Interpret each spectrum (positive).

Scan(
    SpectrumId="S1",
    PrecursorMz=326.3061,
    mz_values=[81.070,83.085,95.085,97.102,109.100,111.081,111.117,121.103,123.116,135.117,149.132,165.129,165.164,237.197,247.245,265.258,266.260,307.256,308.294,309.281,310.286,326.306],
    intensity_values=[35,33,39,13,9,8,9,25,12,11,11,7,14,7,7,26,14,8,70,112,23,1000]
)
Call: Losses from the precursor: NH3 to 309.281, H2O to 308.294. A weak lead: NAE 18:1, C20H39NO2, [M+H]+. (p = 0.51). tR 548 s.

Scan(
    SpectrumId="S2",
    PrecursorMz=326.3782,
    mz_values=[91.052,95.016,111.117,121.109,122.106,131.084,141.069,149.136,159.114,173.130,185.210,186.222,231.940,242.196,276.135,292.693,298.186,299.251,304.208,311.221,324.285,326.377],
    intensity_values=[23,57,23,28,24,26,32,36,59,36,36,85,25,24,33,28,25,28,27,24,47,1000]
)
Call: Tentative composition C22H48N+. tR 531 s.

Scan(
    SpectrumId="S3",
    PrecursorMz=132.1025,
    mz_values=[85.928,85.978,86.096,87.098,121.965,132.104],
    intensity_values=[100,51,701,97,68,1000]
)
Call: Losses from the precursor: CH2O2 to 86.096. Tentatively Leucine, CC(C)CC(N)C(=O)O or a related isomer (C6H13NO2, [M+H]+). This scan alone may not settle the call. (p = 0.67). tR 534 s.
Possible structures for C6H13NO2 [M+H]+ (probability): Leucine, CC(C)CC(N)C(=O)O (0.67) | Isoleucine, CCC(C)C(N)C(=O)O (0.04) | none of these (0.29)

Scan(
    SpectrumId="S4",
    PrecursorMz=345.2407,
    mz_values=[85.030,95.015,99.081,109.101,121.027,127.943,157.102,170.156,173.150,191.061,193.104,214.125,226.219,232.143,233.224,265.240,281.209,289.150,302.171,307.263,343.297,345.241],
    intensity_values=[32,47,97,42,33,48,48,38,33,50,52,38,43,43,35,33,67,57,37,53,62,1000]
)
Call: Tentative composition C22H33O3+. This scan alone may not settle the call. tR 537 s.

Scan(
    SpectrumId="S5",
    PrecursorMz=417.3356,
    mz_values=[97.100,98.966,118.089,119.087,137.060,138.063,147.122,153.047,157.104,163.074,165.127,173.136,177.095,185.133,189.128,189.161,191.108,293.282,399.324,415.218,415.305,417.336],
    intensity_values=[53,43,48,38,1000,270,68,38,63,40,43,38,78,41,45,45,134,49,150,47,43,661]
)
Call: Losses from the precursor: H2O to 399.324. Likely formula C27H44O3 ([M+H]+, ion C27H45O3+). (p = 0.74). tR 533 s.

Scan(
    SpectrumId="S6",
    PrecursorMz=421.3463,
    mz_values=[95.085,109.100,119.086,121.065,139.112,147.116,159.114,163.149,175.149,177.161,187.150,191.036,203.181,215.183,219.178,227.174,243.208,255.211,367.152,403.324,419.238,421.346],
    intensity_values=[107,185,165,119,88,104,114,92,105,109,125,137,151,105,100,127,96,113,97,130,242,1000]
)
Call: The ion is C30H45O+. This scan alone may not settle the call. tR 535 s.

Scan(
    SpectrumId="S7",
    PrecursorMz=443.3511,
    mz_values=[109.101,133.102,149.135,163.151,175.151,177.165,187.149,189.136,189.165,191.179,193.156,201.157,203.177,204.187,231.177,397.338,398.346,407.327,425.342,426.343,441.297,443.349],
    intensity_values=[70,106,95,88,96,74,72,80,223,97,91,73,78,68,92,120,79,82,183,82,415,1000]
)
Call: Losses from the precursor: H2O to 425.342. The ion is C29H47O3+. tR 548 s.

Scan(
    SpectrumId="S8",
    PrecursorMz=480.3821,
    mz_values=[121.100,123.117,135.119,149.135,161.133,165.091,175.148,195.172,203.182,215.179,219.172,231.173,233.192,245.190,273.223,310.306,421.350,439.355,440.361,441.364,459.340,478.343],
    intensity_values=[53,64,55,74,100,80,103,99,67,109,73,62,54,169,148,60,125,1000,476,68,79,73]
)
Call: By mass alone: 161.133 C12H17+, 123.117 C9H15+. No confident formula. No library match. tR 531 s.

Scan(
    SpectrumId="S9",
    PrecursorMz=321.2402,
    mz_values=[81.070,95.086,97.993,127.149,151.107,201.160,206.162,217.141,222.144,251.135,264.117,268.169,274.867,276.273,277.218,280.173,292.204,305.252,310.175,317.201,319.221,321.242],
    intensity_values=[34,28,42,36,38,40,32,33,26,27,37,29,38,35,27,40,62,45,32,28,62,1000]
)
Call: Tentative composition C20H33O3+. This scan alone may not settle the call. tR 532 s.

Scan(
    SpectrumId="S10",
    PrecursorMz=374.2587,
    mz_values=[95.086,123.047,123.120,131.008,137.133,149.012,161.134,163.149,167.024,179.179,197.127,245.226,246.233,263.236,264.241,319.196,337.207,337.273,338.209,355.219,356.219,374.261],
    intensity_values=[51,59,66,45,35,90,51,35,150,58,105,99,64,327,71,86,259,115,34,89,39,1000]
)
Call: By mass alone: 163.149 C12H19+, 137.133 C10H17+, 95.086 C7H11+. No confident formula. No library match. tR 545 s.

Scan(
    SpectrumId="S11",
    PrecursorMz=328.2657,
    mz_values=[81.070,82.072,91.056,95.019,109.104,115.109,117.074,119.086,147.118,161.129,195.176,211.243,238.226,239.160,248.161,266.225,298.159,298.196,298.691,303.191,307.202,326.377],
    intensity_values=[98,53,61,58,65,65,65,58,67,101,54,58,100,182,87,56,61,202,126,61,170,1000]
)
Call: Tentative composition C22H34NO+. This scan alone may not settle the call. Much of the strong signal is not assigned to this ion. tR 533 s.

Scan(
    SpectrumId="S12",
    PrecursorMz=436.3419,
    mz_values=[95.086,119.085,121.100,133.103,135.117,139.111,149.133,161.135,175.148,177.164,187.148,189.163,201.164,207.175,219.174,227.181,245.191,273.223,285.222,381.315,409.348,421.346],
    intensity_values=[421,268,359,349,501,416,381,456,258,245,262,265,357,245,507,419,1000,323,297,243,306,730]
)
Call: Tentative composition C26H46NO4+. This scan alone may not settle the call. (p = 0.82). tR 537 s.

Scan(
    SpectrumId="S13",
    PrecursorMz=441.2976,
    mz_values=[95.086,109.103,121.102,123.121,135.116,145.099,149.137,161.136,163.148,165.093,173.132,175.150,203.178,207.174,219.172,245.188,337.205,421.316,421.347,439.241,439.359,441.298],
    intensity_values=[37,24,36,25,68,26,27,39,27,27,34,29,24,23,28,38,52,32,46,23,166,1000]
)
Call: Tentative composition C21H46O7P+. This scan alone may not settle the call. tR 542 s.

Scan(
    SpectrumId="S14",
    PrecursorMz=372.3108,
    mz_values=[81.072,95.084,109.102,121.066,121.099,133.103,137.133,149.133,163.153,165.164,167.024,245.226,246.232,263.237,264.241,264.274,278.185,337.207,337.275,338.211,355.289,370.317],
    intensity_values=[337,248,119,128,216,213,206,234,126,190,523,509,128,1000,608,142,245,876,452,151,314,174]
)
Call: Losses from the precursor: H2O + NH3 to 337.275. Tentative composition C21H42NO4+. This scan alone may not settle the call. Much of the strong signal is not assigned to this ion. tR 550 s.

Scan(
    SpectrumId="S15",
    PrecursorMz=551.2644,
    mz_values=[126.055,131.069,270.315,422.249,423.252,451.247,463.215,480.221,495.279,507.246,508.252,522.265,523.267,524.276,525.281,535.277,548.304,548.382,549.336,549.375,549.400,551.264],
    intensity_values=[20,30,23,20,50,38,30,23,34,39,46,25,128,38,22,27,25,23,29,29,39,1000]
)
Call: Tentative composition C28H35N6O6+. The call may need more than this one scan. tR 532 s.

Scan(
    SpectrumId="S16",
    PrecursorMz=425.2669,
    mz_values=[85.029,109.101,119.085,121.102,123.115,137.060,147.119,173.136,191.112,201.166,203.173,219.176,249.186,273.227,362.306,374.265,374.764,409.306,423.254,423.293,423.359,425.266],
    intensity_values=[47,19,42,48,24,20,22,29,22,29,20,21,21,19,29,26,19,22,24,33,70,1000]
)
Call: Tentative composition C25H38NaO4+. This ion alone may not settle the call. tR 538 s.

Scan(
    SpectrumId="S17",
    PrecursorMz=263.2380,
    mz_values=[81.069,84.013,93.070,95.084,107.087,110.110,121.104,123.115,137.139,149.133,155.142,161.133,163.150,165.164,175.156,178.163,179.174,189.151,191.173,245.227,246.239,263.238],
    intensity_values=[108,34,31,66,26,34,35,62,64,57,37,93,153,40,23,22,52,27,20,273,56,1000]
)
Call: Losses from the precursor: H2O to 245.227. The ion is C18H31O+. tR 548 s.

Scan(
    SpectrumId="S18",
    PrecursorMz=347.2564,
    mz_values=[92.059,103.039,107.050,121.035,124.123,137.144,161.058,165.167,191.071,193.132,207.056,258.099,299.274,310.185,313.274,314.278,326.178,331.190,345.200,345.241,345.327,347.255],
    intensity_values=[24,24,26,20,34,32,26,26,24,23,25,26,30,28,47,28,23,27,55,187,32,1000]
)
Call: Tentative composition C20H36NaO3+. This ion alone may not settle the call. tR 543 s.

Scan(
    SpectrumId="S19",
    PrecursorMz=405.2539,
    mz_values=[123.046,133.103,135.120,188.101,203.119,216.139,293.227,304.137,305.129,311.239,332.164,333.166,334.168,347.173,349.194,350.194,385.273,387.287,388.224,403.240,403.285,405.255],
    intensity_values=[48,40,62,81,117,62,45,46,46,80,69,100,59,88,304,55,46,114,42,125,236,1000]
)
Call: Losses from the precursor: C4H8 to 349.194. No confident formula. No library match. tR 534 s.

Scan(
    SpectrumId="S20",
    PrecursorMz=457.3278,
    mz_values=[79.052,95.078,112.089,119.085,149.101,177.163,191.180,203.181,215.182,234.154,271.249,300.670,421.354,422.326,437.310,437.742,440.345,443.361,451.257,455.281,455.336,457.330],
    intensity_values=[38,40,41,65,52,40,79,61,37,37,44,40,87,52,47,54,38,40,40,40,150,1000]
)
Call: Tentative composition C27H46NaO4+. This ion alone may not settle the call. tR 532 s.

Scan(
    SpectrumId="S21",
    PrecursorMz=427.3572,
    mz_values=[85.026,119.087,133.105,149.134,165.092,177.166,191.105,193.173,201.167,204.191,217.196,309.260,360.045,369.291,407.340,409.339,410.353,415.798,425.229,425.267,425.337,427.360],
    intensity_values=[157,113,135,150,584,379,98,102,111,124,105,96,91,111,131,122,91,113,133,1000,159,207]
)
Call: Tentative composition C29H47O2+. tR 534 s.

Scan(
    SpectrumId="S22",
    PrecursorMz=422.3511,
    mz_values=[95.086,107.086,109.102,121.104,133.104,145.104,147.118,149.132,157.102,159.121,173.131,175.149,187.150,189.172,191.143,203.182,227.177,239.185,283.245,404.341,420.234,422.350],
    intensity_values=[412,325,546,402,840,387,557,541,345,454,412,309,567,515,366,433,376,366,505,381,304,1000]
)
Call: Losses from the precursor: H2O to 404.341. Tentative composition C30H45O+. The selected precursor is its M+1 isotope peak. tR 533 s.

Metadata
Species: Mus musculus
Acquired on: maXis
Preparation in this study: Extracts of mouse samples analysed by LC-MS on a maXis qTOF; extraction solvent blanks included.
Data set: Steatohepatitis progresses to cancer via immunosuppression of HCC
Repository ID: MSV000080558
